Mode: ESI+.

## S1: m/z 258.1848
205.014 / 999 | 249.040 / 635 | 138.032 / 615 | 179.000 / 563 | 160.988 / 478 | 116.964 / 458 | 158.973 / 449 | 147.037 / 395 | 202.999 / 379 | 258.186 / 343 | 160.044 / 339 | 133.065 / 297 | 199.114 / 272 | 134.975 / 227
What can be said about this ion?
Ion formula probably C17H24NO+. This scan alone may not settle the call. Much of the strong signal is not assigned to this ion. It comes off at 217 s.

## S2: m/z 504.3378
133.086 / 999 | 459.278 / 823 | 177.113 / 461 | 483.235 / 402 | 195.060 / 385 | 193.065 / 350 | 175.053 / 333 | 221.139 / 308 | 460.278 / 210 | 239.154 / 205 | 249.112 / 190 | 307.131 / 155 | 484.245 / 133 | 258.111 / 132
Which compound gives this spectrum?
Neutral losses: C2H7N to 459.278. It comes off at 218 s.

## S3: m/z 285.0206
156.011 / 999 "C6H6NO2S+" | 108.044 / 879 "C6H6NO+" | 130.016 / 185 "C4H5ClN3+" | 92.049 / 138 "C6H6N+" | 157.013 / 104 | 158.007 / 73 | 109.047 / 73 | 132.013 / 49 | 184.075 / 25 | 93.052 / 23
Annotation?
[M+H]+ of C10H9ClN4O2S, probably Sulfachloropyridazine, Nc1ccc(S(=O)(=O)Nc2ccc(Cl)nn2)cc1. Confidence 0.90. It comes off at 221 s.
Structure candidates for C10H9ClN4O2S [M+H]+, most likely first: Sulfachloropyridazine, Nc1ccc(S(=O)(=O)Nc2ccc(Cl)nn2)cc1, p=90% | Sulfaclozine, Nc1ccc(S(=O)(=O)Nc2cncc(Cl)n2)cc1, p=4% | something else, p=6%

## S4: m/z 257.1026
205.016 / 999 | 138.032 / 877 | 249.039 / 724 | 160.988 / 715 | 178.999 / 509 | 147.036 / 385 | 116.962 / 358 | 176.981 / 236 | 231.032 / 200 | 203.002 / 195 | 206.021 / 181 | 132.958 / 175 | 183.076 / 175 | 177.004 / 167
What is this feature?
Likely metal adduct ion. This scan alone may not settle the call. Confidence 0.65. It comes off at 221 s.

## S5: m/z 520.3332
133.086 / 999 "C6H13O3+" | 177.112 / 577 "C8H17O4+" | 503.305 / 248 "C22H47O12+ loss of NH3" | 221.138 / 116 "C10H21O5+" | 134.089 / 68 | 271.131 / 65 "C17H19O3+" | 178.116 / 64 | 459.280 / 54 "C20H43O11+ loss of C2H7NO" | 265.163 / 54 "C12H25O6+" | 504.307 / 52 | 131.069 / 51 "C6H11O3+" | 175.096 / 48 "C8H15O4+" | 415.253 / 34 | 520.333 / 27 "C22H50NO12+ precursor"
What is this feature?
[M+NH4]+ of C22H46O12, probably undecaethylene glycol, OCCOCCOCCOCCOCCOCCOCCOCCOCCOCCOCCO. This scan alone may not settle the call. Confidence 0.79. It comes off at 227 s.
Structure candidates for C22H46O12 [M+NH4]+, most likely first: undecaethylene glycol, OCCOCCOCCOCCOCCOCCOCCOCCOCCOCCOCCO, p=79% | something else, p=21%

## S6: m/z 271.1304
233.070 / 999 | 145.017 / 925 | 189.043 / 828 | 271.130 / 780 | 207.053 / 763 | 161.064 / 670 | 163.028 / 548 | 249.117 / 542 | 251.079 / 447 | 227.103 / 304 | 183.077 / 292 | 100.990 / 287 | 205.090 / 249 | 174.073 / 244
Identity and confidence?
Likely calcium adduct ion: CaC9H24N2O3Na+. Confidence 0.55. It comes off at 229 s.

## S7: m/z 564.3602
133.086 / 999 "C6H13O3+" | 177.112 / 592 "C8H17O4+" | 547.333 / 225 "C24H51O13+ loss of NH3" | 221.138 / 144 "C10H21O5+" | 293.144 / 108 | 265.164 / 72 "C12H25O6+" | 548.337 / 70 | 134.090 / 65 | 175.096 / 63 "C8H15O4+" | 178.116 / 61 | 564.358 / 46 "C24H54NO13+ precursor" | 503.305 / 40 "C22H47O12+ loss of C2H7NO" | 309.189 / 32 | 131.071 / 31
What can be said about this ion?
[M+NH4]+ of C24H50O13, probably dodecaethylene glycol, OCCOCCOCCOCCOCCOCCOCCOCCOCCOCCOCCOCCO. Confidence 0.82. It comes off at 236 s.
Structure candidates for C24H50O13 [M+NH4]+, most likely first: dodecaethylene glycol, OCCOCCOCCOCCOCCOCCOCCOCCOCCOCCOCCOCCO, p=82% | something else, p=18%

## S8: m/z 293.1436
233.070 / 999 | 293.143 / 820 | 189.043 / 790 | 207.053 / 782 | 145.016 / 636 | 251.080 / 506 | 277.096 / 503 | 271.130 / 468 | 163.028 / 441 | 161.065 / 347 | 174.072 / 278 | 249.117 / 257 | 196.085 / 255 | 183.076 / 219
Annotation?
Likely calcium adduct ion: CaC15H25O3+. Confidence 0.55. It comes off at 237 s.

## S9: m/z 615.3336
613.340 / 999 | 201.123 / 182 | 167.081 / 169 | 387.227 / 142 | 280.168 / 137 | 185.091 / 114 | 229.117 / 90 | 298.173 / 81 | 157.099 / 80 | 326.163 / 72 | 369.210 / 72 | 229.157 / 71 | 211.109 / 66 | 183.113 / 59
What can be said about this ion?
C27H47N6O10+; most likely C27H46N6O10 as [M+H]+. No structure assigned. It comes off at 243 s.

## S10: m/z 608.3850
133.086 / 999 "C6H13O3+" | 177.112 / 636 "C8H17O4+" | 591.359 / 304 "C26H55O14+ loss of NH3" | 221.138 / 185 "C10H21O5+" | 592.361 / 93 | 134.090 / 93 | 608.386 / 83 "C26H58NO14+ precursor" | 265.165 / 71 "C12H25O6+" | 175.096 / 67 "C8H15O4+" | 309.189 / 64 "C14H29O7+" | 178.115 / 52 | 353.221 / 45 | 222.140 / 38 | 131.069 / 38
What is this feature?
[M+NH4]+ of C26H54O14, probably HO-PEG13-OH, OCCOCCOCCOCCOCCOCCOCCOCCOCCOCCOCCOCCOCCO. Confidence 0.74. It comes off at 244 s.
Structure candidates for C26H54O14 [M+NH4]+, most likely first: HO-PEG13-OH, OCCOCCOCCOCCOCCOCCOCCOCCOCCOCCOCCOCCOCCO, p=74% | something else, p=26%

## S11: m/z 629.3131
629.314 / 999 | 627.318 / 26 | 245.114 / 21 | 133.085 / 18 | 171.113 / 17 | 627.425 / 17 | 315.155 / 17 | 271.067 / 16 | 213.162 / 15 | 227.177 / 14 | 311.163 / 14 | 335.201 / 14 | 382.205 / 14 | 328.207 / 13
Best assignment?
Ion formula probably C26H54KO14+. This ion alone may not settle the call. It comes off at 248 s.

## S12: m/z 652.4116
133.086 / 999 "C6H13O3+" | 177.112 / 821 "C8H17O4+" | 635.385 / 260 "C28H59O15+ loss of NH3" | 221.138 / 171 "C10H21O5+" | 652.410 / 157 "C28H62NO15+ precursor" | 175.096 / 105 "C8H15O4+" | 265.165 / 84 "C12H25O6+" | 178.116 / 76 | 134.089 / 72 | 636.386 / 71 | 131.070 / 66 "C6H11O3+" | 309.189 / 53 "C14H29O7+" | 591.357 / 39 | 441.271 / 39
Best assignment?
[M+NH4]+ of C28H58O15, probably HO-PEG14-OH, OCCOCCOCCOCCOCCOCCOCCOCCOCCOCCOCCOCCOCCOCCO. Confidence 0.84. It comes off at 252 s.
Structure candidates for C28H58O15 [M+NH4]+, most likely first: HO-PEG14-OH, OCCOCCOCCOCCOCCOCCOCCOCCOCCOCCOCCOCCOCCOCCO, p=84% | something else, p=16%

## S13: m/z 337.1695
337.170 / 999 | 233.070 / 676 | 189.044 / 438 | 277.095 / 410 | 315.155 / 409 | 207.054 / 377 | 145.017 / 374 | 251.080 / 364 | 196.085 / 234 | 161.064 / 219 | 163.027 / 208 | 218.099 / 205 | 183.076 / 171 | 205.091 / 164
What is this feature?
Likely calcium adduct ion: CaC17H29O4+. Confidence 0.61. It comes off at 253 s.

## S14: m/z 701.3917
701.393 / 999 "C30H62NaO16+ precursor" | 177.111 / 5 "C8H17O4+" | 134.087 / 5
Annotation?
[M+Na]+ of C30H62O16, probably HO-PEG15-OH, OCCOCCOCCOCCOCCOCCOCCOCCOCCOCCOCCOCCOCCOCCOCCO. This ion alone may not settle the call. Confidence 0.79. It comes off at 258 s.

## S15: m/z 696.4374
133.086 / 999 "C6H13O3+" | 177.111 / 516 "C8H17O4+" | 679.410 / 269 "C30H63O16+ loss of NH3" | 221.137 / 189 "C10H21O5+" | 696.440 / 145 "C30H66NO16+ precursor" | 178.115 / 103 | 680.417 / 90 | 134.088 / 81 | 175.096 / 69 "C8H15O4+" | 131.070 / 67 "C6H11O3+" | 219.121 / 67 "C10H19O5+" | 265.164 / 66 "C12H25O6+" | 353.216 / 53 "C16H33O8+" | 309.190 / 50 "C14H29O7+"
Which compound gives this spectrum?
[M+NH4]+ of C30H62O16; best candidate, uncertain: HO-PEG15-OH, OCCOCCOCCOCCOCCOCCOCCOCCOCCOCCOCCOCCOCCOCCOCCO. Likely class: Organooxygen compounds. Confidence 0.69. It comes off at 261 s.
Structure candidates for C30H62O16 [M+NH4]+, most likely first: HO-PEG15-OH, OCCOCCOCCOCCOCCOCCOCCOCCOCCOCCOCCOCCOCCOCCOCCO, p=69% | something else, p=31%

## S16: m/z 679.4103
133.085 / 999 "C6H13O3+" | 177.111 / 408 "C8H17O4+" | 221.138 / 119 "C10H21O5+" | 175.096 / 93 "C8H15O4+" | 134.090 / 75 | 131.070 / 67 "C6H11O3+" | 265.162 / 62 "C12H25O6+" | 117.091 / 56 "C6H13O2+" | 178.113 / 48 | 127.048 / 45 | 135.101 / 41 "C6H15O3+" | 89.057 / 40 | 263.152 / 38 | 309.183 / 36
Which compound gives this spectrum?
Ion formula probably C30H63O16+. Confidence 0.74. It comes off at 261 s.

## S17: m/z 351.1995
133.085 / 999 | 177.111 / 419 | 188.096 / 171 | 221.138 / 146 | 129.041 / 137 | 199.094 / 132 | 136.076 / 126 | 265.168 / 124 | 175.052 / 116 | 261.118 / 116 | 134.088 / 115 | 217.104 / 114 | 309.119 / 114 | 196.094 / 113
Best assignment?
No confident match or formula. It comes off at 261 s.

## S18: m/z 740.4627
133.085 / 999 "C6H13O3+" | 177.112 / 652 "C8H17O4+" | 723.441 / 253 "C32H67O17+ loss of NH3" | 740.465 / 163 "C32H70NO17+ precursor" | 221.138 / 159 "C10H21O5+" | 175.095 / 137 "C8H15O4+" | 134.088 / 134 | 265.165 / 121 "C12H25O6+" | 353.217 / 93 "C16H33O8+" | 309.188 / 82 "C14H29O7+" | 131.070 / 76 "C6H11O3+" | 724.445 / 67 | 397.244 / 64 | 679.410 / 59 "C30H63O16+ loss of C2H7NO"
Best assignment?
[M+NH4]+ of C32H66O17; probably HO-PEG16-OH, OCCOCCOCCOCCOCCOCCOCCOCCOCCOCCOCCOCCOCCOCCOCCOCCO or a near isomer. Confidence 0.73. It comes off at 266 s.
Structure candidates for C32H66O17 [M+NH4]+, most likely first: HO-PEG16-OH, OCCOCCOCCOCCOCCOCCOCCOCCOCCOCCOCCOCCOCCOCCOCCOCCO, p=47% | CCOC(O)COCCOCCOCCOCCOCCOCCOCCOCCOCCOCCOCCOCCOCCOCCO, p=5% | something else, p=48%

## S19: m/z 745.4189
745.418 / 999 "C32H66NaO17+ precursor" | 133.087 / 17 "C6H13O3+" | 177.109 / 10 | 147.076 / 8 | 742.491 / 6 | 390.226 / 6 | 743.126 / 5
What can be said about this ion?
[M+Na]+ of C32H66O17; a weak lead is HO-PEG16-OH, OCCOCCOCCOCCOCCOCCOCCOCCOCCOCCOCCOCCOCCOCCOCCOCCO or something close to it. This ion alone may not settle the call. Confidence 0.69. It comes off at 267 s.

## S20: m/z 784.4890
177.111 / 999 "C8H17O4+" | 133.084 / 771 "C6H13O3+" | 767.466 / 211 "C34H71O18+ loss of NH3" | 265.160 / 193 "C19H21O+" | 784.492 / 184 "C34H74NO18+ precursor" | 221.139 / 175 "C10H21O5+" | 175.098 / 119 | 134.090 / 113 | 131.066 / 103 | 397.241 / 92 "C18H37O9+" | 768.461 / 77 "C33H70NO18+ loss of CH4" | 155.072 / 72 | 178.121 / 59 "C11H16NO+" | 267.178 / 58 "C12H27O6+"
What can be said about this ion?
[M+NH4]+ of C34H70O18; probably HO-PEG17-OH, OCCOCCOCCOCCOCCOCCOCCOCCOCCOCCOCCOCCOCCOCCOCCOCCOCCO or a near isomer. Confidence 0.71. It comes off at 273 s.
Structure candidates for C34H70O18 [M+NH4]+, most likely first: HO-PEG17-OH, OCCOCCOCCOCCOCCOCCOCCOCCOCCOCCOCCOCCOCCOCCOCCOCCOCCO, p=34% | something else, p=66%

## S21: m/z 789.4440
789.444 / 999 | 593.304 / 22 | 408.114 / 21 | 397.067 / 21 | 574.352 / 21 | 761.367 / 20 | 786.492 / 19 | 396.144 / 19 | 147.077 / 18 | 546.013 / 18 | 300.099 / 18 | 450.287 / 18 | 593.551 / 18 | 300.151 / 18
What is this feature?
Ion formula C34H70NaO18+; adduct and structure open. This ion alone may not settle the call. It comes off at 274 s.

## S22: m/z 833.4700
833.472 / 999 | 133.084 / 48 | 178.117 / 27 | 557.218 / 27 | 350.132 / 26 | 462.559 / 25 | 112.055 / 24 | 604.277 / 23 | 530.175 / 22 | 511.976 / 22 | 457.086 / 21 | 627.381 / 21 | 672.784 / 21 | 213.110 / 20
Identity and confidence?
Ion formula probably C36H74NaO19+. This ion alone may not settle the call. It comes off at 278 s.

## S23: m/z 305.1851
180.101 / 999 "C10H14NO2+" | 108.081 / 203 "C7H10N+" | 166.086 / 187 "C9H12NO2+" | 246.165 / 186 | 121.089 / 179 | 124.074 / 178 "C7H10NO+" | 181.105 / 167 | 162.091 / 164 "C10H12NO+" | 245.165 / 146 "C15H21N2O+ loss of C2H4O2" | 138.092 / 129 "C8H12NO+" | 166.119 / 121 | 120.083 / 118 | 233.071 / 114 | 168.101 / 112 "C9H14NO2+"
What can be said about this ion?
C17H25N2O3+; most likely C17H24N2O3 as [M+H]+. No structure assigned. This scan alone may not settle the call. Confidence 0.72. It comes off at 280 s.

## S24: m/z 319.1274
256.097 / 999 "C15H14NO3+ loss of CH5NO2" | 228.101 / 680 "C14H14NO2+ loss of C2H5NO3" | 214.085 / 672 "C13H12NO2+" | 188.069 / 450 "C11H10NO2+" | 186.089 / 398 "C12H12NO+" | 138.053 / 289 "C7H8NO2+" | 233.071 / 245 "C15H9N2O+ loss of CH10O4" | 169.087 / 242 "C9H13O3+" | 273.120 / 224 "C15H17N2O3+ loss of CH2O2" | 163.030 / 193 | 200.106 / 191 "C13H14NO+" | 241.092 / 186 | 227.118 / 184 "C14H15N2O+ loss of C2H4O4" | 196.085 / 181
Annotation?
Ion formula probably C16H19N2O5+. Confidence 0.53. It comes off at 287 s.

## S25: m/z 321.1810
150.091 / 999 "C9H12NO+" | 168.102 / 696 "C9H14NO2+" | 136.075 / 661 "C8H10NO+" | 108.081 / 295 "C7H10N+" | 178.085 / 220 "C10H12NO2+" | 196.097 / 181 "C10H14NO3+" | 233.162 / 118 | 126.093 / 107 "C7H12NO+" | 261.156 / 87 "C15H21N2O2+ loss of C2H4O2" | 169.106 / 84 | 137.078 / 82 | 234.170 / 74 | 134.096 / 70 "C9H12N+" | 275.173 / 68 "C16H23N2O2+ loss of CH2O2"
What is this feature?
C17H25N2O4+; most likely C17H24N2O4 as [M+H]+. No structure assigned. Confidence 0.85. It comes off at 306 s.

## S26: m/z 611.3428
468.248 / 999 | 593.333 / 619 "C33H45N4O6+ loss of H2O" | 344.174 / 371 "C22H22N3O+" | 469.255 / 324 "C28H37O6+" | 594.333 / 275 | 182.058 / 237 | 343.162 / 194 | 345.175 / 184 | 204.070 / 183 | 133.086 / 161 | 611.339 / 133 "C33H47N4O7+ precursor" | 177.112 / 124 | 160.047 / 119 | 138.032 / 118
What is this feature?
C33H47N4O7+; most likely C33H46N4O7 as [M+H]+. No structure assigned. This scan alone may not settle the call. Confidence 0.90. It comes off at 310 s.

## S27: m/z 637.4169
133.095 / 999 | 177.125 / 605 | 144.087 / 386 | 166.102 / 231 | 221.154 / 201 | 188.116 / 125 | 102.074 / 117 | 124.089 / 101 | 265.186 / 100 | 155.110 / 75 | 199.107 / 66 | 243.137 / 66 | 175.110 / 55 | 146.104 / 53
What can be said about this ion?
Fragments with one fitting formula: 133.095 C5H13N2O2+. It comes off at 318 s.

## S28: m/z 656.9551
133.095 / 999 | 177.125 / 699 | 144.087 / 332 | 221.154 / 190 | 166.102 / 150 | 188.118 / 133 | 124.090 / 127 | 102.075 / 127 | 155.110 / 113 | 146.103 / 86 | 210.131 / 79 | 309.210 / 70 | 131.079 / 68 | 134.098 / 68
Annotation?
Fragments with one fitting formula: 133.095 C5H13N2O2+, 131.079 C5H11N2O2+. It comes off at 322 s.

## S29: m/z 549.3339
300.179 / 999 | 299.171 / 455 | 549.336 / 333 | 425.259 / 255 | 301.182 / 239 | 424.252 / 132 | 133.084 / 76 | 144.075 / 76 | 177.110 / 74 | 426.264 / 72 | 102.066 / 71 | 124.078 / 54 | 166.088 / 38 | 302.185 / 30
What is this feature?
Ion formula probably C32H43N4O4+. What was isolated is the M+2 isotope of that ion. Confidence 0.63. It comes off at 363 s.

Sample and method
Organism: Homo sapiens
Acquired on: maXis
Study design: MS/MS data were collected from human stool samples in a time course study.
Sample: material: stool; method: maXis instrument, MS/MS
Study: Human Stool Study from Human Stool
